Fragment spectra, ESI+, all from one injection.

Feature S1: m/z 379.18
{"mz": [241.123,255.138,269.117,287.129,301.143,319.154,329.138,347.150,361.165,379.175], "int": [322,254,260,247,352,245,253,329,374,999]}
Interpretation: Reads as calcium adduct ion (CaC16H34NO4Cl+). Estimated probability 0.55. RT = 446 s

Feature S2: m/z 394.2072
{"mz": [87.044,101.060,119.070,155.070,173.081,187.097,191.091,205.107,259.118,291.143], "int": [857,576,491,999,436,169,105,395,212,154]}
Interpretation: Small ions: 155.070 C8H11O3+, 119.070 C5H11O3+, 101.060 C5H9O2+, 87.044 C4H7O2+. RT = 450 s

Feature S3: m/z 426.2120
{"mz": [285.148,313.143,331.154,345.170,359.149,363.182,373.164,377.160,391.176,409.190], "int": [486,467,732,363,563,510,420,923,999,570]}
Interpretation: Not annotated. RT = 426 s

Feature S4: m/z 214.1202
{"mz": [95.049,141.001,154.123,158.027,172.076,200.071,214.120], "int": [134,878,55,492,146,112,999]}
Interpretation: Small ions: 95.049 C6H7O+. RT = 470 s

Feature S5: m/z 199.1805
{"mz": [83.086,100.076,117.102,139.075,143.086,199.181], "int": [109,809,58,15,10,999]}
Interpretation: Small ions: 117.102 C5H13N2O+, 100.076 C5H10NO+, 83.086 C6H11+. RT = 449 s

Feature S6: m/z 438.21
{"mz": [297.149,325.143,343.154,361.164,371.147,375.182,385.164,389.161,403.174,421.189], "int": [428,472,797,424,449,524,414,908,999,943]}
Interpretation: Unassigned. RT = 434 s

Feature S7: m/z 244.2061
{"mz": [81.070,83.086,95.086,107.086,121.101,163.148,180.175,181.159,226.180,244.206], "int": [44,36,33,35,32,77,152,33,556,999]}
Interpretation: Small ions: 163.148 C12H19+, 121.101 C9H13+, 107.086 C8H11+, 95.086 C7H11+, 83.086 C6H11+, 81.070 C6H9+. RT = 441 s

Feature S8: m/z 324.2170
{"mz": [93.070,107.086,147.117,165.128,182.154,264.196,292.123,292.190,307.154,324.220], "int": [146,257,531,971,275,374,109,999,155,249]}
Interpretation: Small ions: 165.128 C11H17O+, 147.117 C11H15+, 107.086 C8H11+, 93.070 C7H9+. RT = 438 s

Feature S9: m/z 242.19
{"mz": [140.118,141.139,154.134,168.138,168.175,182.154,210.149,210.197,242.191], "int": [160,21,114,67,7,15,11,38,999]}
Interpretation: Not annotated. RT = 425 s

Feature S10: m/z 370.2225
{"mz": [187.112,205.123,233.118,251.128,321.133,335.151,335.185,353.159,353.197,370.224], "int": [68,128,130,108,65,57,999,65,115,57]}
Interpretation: No annotation. RT = 445 s

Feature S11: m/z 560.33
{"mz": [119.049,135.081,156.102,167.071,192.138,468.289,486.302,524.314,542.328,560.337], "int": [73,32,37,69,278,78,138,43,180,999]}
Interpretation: Small ions: 167.071 C9H11O3+, 156.102 C8H14NO2+, 135.081 C9H11O+. RT = 469 s

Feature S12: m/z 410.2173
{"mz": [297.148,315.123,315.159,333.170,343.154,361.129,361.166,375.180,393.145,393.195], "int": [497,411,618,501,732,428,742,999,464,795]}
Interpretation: Not annotated. RT = 467 s

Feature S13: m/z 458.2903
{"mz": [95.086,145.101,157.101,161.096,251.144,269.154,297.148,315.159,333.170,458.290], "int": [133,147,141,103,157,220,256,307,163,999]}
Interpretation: Small ions: 157.101 C12H13+, 145.101 C11H13+, 95.086 C7H11+. RT = 431 s

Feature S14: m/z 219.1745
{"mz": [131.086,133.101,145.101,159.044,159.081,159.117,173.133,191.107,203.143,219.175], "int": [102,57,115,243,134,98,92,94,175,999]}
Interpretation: Small ions: 173.133 C13H17+, 159.117 C12H15+, 145.101 C11H13+, 133.101 C10H13+, 131.086 C10H11+. RT = 443 s

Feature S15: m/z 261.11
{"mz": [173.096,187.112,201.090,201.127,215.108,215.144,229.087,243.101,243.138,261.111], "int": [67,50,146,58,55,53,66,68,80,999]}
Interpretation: Unknown. RT = 440 s

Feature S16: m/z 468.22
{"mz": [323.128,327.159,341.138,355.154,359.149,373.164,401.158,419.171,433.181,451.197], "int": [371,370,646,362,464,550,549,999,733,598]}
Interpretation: No confident match or formula. RT = 465 s

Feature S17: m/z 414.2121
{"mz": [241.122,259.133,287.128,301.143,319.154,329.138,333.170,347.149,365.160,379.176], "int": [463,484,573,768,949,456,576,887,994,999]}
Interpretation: No annotation. RT = 431 s

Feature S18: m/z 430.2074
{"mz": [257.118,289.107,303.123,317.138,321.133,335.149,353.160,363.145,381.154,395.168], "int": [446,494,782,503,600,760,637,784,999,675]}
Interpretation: Not annotated. RT = 453 s

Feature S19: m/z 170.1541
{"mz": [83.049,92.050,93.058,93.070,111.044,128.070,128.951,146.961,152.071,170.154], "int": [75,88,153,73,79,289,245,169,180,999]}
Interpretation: Small ions: 83.049 C5H7O+. RT = 429 s

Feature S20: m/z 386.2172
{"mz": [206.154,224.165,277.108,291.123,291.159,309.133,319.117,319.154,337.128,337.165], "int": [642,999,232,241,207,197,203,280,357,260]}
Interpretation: No annotation. RT = 470 s

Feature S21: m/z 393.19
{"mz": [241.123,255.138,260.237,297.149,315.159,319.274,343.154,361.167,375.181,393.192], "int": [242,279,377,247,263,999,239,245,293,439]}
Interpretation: No annotation. RT = 459 s

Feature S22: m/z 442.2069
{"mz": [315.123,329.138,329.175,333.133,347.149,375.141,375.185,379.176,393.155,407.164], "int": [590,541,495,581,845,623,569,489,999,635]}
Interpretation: No confident match or formula. RT = 443 s

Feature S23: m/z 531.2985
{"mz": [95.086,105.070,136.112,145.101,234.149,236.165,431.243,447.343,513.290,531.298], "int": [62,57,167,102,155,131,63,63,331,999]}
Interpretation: Small ions: 145.101 C11H13+, 136.112 C9H14N+, 105.070 C8H9+, 95.086 C7H11+. RT = 443 s

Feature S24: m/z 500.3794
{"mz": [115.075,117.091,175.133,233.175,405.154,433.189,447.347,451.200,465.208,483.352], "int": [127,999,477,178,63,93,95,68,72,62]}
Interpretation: Small ions: 117.091 C6H13O2+, 115.075 C6H11O2+. RT = 466 s

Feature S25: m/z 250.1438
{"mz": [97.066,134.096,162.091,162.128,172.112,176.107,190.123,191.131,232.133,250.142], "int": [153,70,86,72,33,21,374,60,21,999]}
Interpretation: Small ions: 172.112 C12H14N+, 162.128 C11H16N+, 134.096 C9H12N+. RT = 424 s

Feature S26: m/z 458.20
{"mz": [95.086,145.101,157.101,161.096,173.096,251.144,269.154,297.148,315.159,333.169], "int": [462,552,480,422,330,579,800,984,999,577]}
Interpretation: Small ions: 157.101 C12H13+, 145.101 C11H13+, 95.086 C7H11+. RT = 431 s

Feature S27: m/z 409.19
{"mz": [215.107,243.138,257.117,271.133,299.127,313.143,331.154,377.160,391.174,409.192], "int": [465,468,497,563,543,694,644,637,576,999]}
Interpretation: Reads as calcium adduct ion (CaC17H36NO5Cl+). Estimated probability 0.66. RT = 437 s

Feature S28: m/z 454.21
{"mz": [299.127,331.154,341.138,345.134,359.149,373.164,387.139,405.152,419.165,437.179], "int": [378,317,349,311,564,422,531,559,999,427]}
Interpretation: No confident match or formula. RT = 424 s

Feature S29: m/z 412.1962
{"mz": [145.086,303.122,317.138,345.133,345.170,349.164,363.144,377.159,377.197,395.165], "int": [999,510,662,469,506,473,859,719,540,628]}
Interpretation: Small ions: 145.086 C7H13O3+. RT = 464 s

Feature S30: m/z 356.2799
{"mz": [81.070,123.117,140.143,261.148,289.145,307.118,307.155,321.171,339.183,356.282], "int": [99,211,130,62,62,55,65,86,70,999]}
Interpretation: Small ions: 140.143 C9H18N+, 123.117 C9H15+, 81.070 C6H9+. RT = 460 s

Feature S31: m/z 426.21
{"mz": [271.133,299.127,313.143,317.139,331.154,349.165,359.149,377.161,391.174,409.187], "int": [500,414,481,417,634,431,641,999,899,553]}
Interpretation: Unassigned. RT = 464 s

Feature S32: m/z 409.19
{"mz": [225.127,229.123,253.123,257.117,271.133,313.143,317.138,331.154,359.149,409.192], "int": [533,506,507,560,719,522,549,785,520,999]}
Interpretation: Reads as calcium adduct ion (CaC17H36NO5Cl+). Estimated probability 0.69. RT = 458 s

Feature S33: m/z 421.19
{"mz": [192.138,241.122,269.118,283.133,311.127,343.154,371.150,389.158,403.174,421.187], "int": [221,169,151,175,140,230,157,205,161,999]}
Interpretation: Unknown. RT = 468 s

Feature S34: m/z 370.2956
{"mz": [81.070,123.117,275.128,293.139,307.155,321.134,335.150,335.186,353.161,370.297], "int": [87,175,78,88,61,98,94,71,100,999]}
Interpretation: Small ions: 123.117 C9H15+, 81.070 C6H9+. RT = 460 s

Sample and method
Source given for the study: environmental samples
Mass spectrometer: Q Exactive
Preparation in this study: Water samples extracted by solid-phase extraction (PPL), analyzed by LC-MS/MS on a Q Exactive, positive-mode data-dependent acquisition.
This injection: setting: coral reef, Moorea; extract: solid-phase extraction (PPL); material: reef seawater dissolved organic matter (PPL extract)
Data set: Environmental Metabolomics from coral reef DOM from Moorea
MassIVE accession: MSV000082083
